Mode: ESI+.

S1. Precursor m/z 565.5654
281.2945 20 C18H37N2+
282.2790 78 C18H36NO+
283.2821 26
299.3022 16
309.3300 12
310.3108 100 C20H40NO+
311.3154 13
327.3375 20 C20H43N2O+
365.1035 38
563.3454 6
-> Tentatively N-[2-(hexadecanoylamino)ethyl]octadecanamide, CCCCCCCCCCCCCCCCCC(=O)NCCNC(=O)CCCCCCCCCCCCCCC or a related isomer (C36H72N2O2, [M+H]+). RT = 13.1 min.
Chance of each structure for C36H72N2O2 [M+H]+: 0.54 N-[2-(hexadecanoylamino)ethyl]octadecanamide, CCCCCCCCCCCCCCCCCC(=O)NCCNC(=O)CCCCCCCCCCCCCCC | 0.46 something else

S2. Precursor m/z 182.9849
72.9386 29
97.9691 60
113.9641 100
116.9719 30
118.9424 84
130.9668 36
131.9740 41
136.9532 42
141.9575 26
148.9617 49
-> Reads as inorganic or metal-containing ion. RT = 13.3 min

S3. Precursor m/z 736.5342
365.0982 2
601.5156 2 C37H70NaO4+ (C3H5NO5 lost)
736.5360 100 precursor
-> A weak lead: HexCer 34:2;O3, C40H75NO9, [M+Na]+. This ion alone may not settle the call. RT = 9.9 min

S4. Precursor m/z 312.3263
88.0762 5 C4H10NO+
256.2637 100 C16H34NO+ (C4H8 lost)
257.2677 14
312.3267 88 precursor
-> C20H42NO+; most likely C20H41NO as [M+H]+. No structure assigned. RT = 9.3 min.
Chance of each structure for C20H41NO [M+H]+: 0.09 Palmitamide, N-isobutyl-, CCCCCCCCCCCCCCCC(=O)NCC(C)C | 0.08 N-butylhexadecanamide, CCCCCCCCCCCCCCCC(=O)NCCCC | 0.83 something else

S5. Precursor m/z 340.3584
284.2948 79 C18H38NO+ (C4H8 lost)
285.2959 12
340.3578 100 precursor
-> Tentatively N-butyloctadecanamide, CCCCCCCCCCCCCCCCCC(=O)NCCCC or a related isomer (C22H45NO, [M+H]+). RT = 9.8 min.
Chance of each structure for C22H45NO [M+H]+: 0.13 N-butyloctadecanamide, CCCCCCCCCCCCCCCCCC(=O)NCCCC | 0.87 something else

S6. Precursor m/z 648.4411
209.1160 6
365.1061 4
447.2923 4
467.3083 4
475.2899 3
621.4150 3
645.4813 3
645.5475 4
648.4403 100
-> Best ion formula, uncertain: C39H63NNaO3S+. A better scan would help confirm this. RT = 11.3 min

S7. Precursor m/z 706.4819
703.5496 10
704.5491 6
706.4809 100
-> Best ion formula, uncertain: C40H69NO7P+. A better scan would help confirm this. RT = 12.2 min

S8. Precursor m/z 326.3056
83.0853 22 C6H11+
93.0702 17 C7H9+
95.0859 30 C7H11+
107.0870 18
109.1025 23
121.1014 40 C9H13+
135.1165 27 C10H15+ (C10H25NO2 lost)
308.2953 100 C20H38NO+ (H2O lost)
309.2808 70
326.3065 20 precursor
-> A weak lead: NAE 18:1, C20H39NO2, [M+H]+. RT = 8.2 min

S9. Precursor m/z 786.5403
184.0737 96 C5H15NO4P+
185.0760 12
365.1067 8
563.3697 5
621.4160 4
783.5760 7
784.5782 5
786.5432 100 precursor
-> Best ion formula, uncertain: C46H77NO7P+. A better scan would help confirm this. RT = 10.1 min

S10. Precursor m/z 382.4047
312.3262 30 C20H42NO+ (C5H10 lost)
313.3301 10
382.4034 100 precursor
-> Likely amylamine-C20:0, CCCCCCCCCCCCCCCCCCCC(=O)NCCCCC or a close isomer (C25H51NO, [M+H]+). Class: Fatty Acyls. RT = 10.6 min.
Chance of each structure for C25H51NO [M+H]+: 0.23 amylamine-C20:0, CCCCCCCCCCCCCCCCCCCC(=O)NCCCCC | 0.05 CCCCCCCCCCCCCCCCCCCC(=O)NCC(C)CC (in silico) | 0.03 CCCCCCCCCCCCCCCCCCCC(=O)NCCC(C)C (in silico) | 0.69 something else

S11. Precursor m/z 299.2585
71.0867 18
81.0706 69 C6H9+
95.0860 63 C7H11+
107.0860 30 C8H11+ (C10H24O3 lost)
109.1021 44 C8H13+ (C10H22O3 lost)
123.1168 56 C9H15+ (C9H20O3 lost)
133.0999 23
141.1280 100 C9H17O+ (C9H18O2 lost)
147.1160 21
253.2524 20 C17H33O+ (CH2O2 lost)
-> Tentatively 10-Oxooctadecanoic acid, CCCCCCCCC(=O)CCCCCCCCC(=O)O (C18H34O3, [M+H]+). Class: Fatty Acyls. RT = 7.9 min.
Chance of each structure for C18H34O3 [M+H]+: 0.65 10-Oxooctadecanoic acid, CCCCCCCCC(=O)CCCCCCCCC(=O)O | 0.35 something else

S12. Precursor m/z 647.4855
183.1751 6 C12H23O+
209.1174 17 C12H17O3+
365.1116 6
425.3264 6 C25H45O5+
427.3398 9 C23H48NaO5+
439.3830 11
447.3092 20 C25H44NaO5+
448.3083 12
449.3249 9 C25H46NaO5+ (C12H22O2 lost)
647.4869 100 precursor
-> Best ion formula, uncertain: C37H68NaO7+. RT = 11.2 min

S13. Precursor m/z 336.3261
98.0603 19 C5H8NO+
99.0647 2
126.0897 3
140.1056 8
154.1224 6 C9H16NO+ (C13H26 lost)
168.1373 4
182.1557 2
196.1693 2 C12H22NO+ (C10H20 lost)
224.2018 2 C14H26NO+ (C8H16 lost)
336.3268 100 precursor
-> A weak lead: FA 18:1 amide of pyrrolidine, C22H41NO, [M+H]+. RT = 9.5 min

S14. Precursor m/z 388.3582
105.0701 100 C8H9+
106.0737 8
122.0975 28 C8H12N+
284.2981 9
388.3577 68 precursor
-> C26H46NO+; most likely C26H45NO as [M+H]+. No structure assigned. Class: Fatty Acyls. A better scan would help confirm this. RT = 9.9 min.
Chance of each structure for C26H45NO [M+H]+: 0.14 N-(2-phenylethyl)octadecanamide, CCCCCCCCCCCCCCCCCC(=O)NCCc1ccccc1 (in silico) | 0.86 something else

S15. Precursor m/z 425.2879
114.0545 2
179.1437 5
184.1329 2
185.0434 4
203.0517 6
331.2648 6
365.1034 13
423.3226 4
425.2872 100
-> Best ion formula, uncertain: C22H42NaO6+. This ion alone may not settle the call. RT = 8.7 min

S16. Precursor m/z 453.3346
187.0368 100 C9H8NaO3+
188.0402 13
453.3371 14 precursor
-> Best ion formula, uncertain: C28H46NaO3+. This ion alone may not settle the call. RT = 10.7 min

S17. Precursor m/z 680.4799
439.2005 19
495.2666 100 C30H40O4P+ (C12H27N lost)
496.2719 26
551.3285 100 C34H48O4P+ (C8H19N lost)
552.3312 43
607.3934 88 C38H56O4P+ (C4H11N lost)
608.3950 50
663.4536 71 C42H64O4P+ (NH3 lost)
664.4531 35
677.5280 17
-> Likely Tris(2,4-di-tert-butylphenyl)phosphate, CC(C)(C)c1ccc(OP(=O)(Oc2ccc(C(C)(C)C)cc2C(C)(C)C)Oc2ccc(C(C)(C)C)cc2C(C)(C)C)c(C(C)(C)C)c1 (C42H63O4P, [M+NH4]+). Class: Organic phosphoric acids and derivatives. RT = 11.8 min.
Chance of each structure for C42H63O4P [M+NH4]+: 0.82 Tris(2,4-di-tert-butylphenyl)phosphate, CC(C)(C)c1ccc(OP(=O)(Oc2ccc(C(C)(C)C)cc2C(C)(C)C)Oc2ccc(C(C)(C)C)cc2C(C)(C)C)c(C(C)(C)C)c1 | 0.18 something else

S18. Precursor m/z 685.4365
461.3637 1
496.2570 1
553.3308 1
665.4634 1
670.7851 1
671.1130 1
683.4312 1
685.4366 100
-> Best ion formula, uncertain: C42H63NaO4P+. This ion alone may not settle the call. RT = 11.7 min

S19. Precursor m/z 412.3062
84.0449 31 C4H6NO+
102.0557 24 C4H8NO2+
130.0504 100 C5H8NO3+
131.0517 9
135.1185 8
148.0614 83 C5H10NO4+
149.0648 8
149.1308 7
265.2490 8
355.2174 6
-> A weak lead: FA 18:1 amide of glutamic acid, C23H41NO5, [M+H]+. RT = 7.8 min

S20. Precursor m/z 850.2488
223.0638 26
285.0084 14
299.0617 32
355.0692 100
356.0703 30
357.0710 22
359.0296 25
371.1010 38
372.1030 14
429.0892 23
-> Reads as siloxane background ion. RT = 10.9 min

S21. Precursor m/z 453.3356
187.0363 100 C9H8NaO3+
188.0408 14
453.3314 14 precursor
-> Best ion formula, uncertain: C28H46NaO3+. This ion alone may not settle the call. RT = 10.7 min

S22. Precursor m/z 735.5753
378.2983 11
379.2826 100 C21H40NaO4+
380.2856 24
-> Best ion formula, uncertain: C42H80NaO8+. A better scan would help confirm this. RT = 8.6 min

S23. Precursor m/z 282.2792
83.0860 100 C6H11+ (C12H25NO lost)
95.0857 72 C7H11+ (C11H25NO lost)
97.0648 76 C6H9O+ (C12H27N lost)
97.1013 94 C7H13+ (C11H23NO lost)
107.0851 82 C8H11+ (C10H25NO lost)
114.0909 73 C6H12NO+ (C12H24 lost)
121.1015 70 C9H13+ (C9H23NO lost)
135.1166 93 C10H15+ (C8H21NO lost)
149.1318 76 C11H17+ (C7H19NO lost)
282.2796 70 precursor
-> A weak lead: FA 18:1 amide, C18H35NO, [M+H]+. RT = 8.5 min

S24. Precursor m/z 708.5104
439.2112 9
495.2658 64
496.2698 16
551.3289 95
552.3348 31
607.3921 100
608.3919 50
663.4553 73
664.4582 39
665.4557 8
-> Candidate ion formulas, none certain: C46H66N3O3+, score 0.13. RT = 11.8 min

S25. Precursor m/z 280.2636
81.0705 53 C6H9+ (C12H25NO lost)
83.0864 40 C6H11+ (C12H23NO lost)
95.0855 100 C7H11+ (C11H23NO lost)
105.0712 28
109.1008 58 C8H13+ (C10H21NO lost)
119.0869 35
121.1012 34 C9H13+ (C9H21NO lost)
133.1011 40 C10H13+ (C8H21NO lost)
147.1174 34 C11H15+ (C7H19NO lost)
161.1328 29
-> Likely the lipid FA 18:2 amide (C18H33NO, [M+H]+). RT = 8.0 min

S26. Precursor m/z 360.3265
105.0702 100 C8H9+
106.0733 8
122.0951 14
256.2617 5
360.3252 43 precursor
-> Best ion formula, uncertain: C24H42NO+. A better scan would help confirm this. RT = 9.4 min

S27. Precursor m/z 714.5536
250.2530 12 C17H32N+
262.2532 100 C18H32N+
263.2566 20
272.2595 7 C16H34NO2+
280.2634 14 C18H34NO+
516.4772 25 C34H62NO2+ (C6H14O7 lost)
517.4799 9
534.4876 18 C34H64NO3+ (C6H12O6 lost)
535.4943 7
696.5408 7 C40H74NO8+ (H2O lost)
-> A weak lead: HexCer 34:2;O3, C40H75NO9, [M+H]+. RT = 10.0 min

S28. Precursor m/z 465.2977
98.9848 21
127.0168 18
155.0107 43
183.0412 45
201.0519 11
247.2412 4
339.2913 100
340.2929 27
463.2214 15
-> C23H46O7P+; most likely C23H45O7P as [M+H]+. No structure assigned. RT = 8.0 min

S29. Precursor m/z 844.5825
157.1251 2
175.1317 3
331.2273 3 C21H31O3+
365.1064 7
389.2458 3
505.3293 4
563.3797 2
621.4222 3
679.4510 3
844.5814 100 precursor
-> Best ion formula, uncertain: C47H84NNaO8P+. RT = 10.5 min

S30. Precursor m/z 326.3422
102.0910 3 C5H12NO+
256.2636 55 C16H34NO+ (C5H10 lost)
257.2674 7
326.3420 100 precursor
-> C21H44NO+; most likely C21H43NO as [M+H]+. No structure assigned. Class: Fatty Acyls. RT = 9.5 min.
Chance of each structure for C21H43NO [M+H]+: 0.16 amylamine-C16:0, CCCCCCCCCCCCCCCC(=O)NCCCCC | 0.10 N-(3-methylbutyl)hexadecanamide, CCCCCCCCCCCCCCCC(=O)NCCC(C)C | 0.06 CCCCCCCCCCCCCCCC(=O)NCC(C)CC (in silico) | 0.68 something else

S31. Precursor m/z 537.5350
281.2954 12 C18H37N2+
282.2793 100 C18H36NO+
283.2823 22
299.3051 20 C18H39N2O+
300.3104 5
-> Tentatively N-[2-(hexadecanoylamino)ethyl]hexadecanamide, CCCCCCCCCCCCCCCC(=O)NCCNC(=O)CCCCCCCCCCCCCCC or a related isomer (C34H68N2O2, [M+H]+). Class: Fatty Acyls. RT = 11.9 min.
Chance of each structure for C34H68N2O2 [M+H]+: 0.68 N-[2-(hexadecanoylamino)ethyl]hexadecanamide, CCCCCCCCCCCCCCCC(=O)NCCNC(=O)CCCCCCCCCCCCCCC | 0.32 something else

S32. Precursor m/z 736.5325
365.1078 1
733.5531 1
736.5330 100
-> Best ion formula, uncertain: C40H75NNaO9+. A better scan would help confirm this. RT = 10.0 min

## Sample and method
Source given for the study: food metagenome
Mass spectrometer: maXis
Material: food and beverage
Extract: ethanol
Method: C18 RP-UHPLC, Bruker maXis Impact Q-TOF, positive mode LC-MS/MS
Title: Global Foodomics dataset 3500
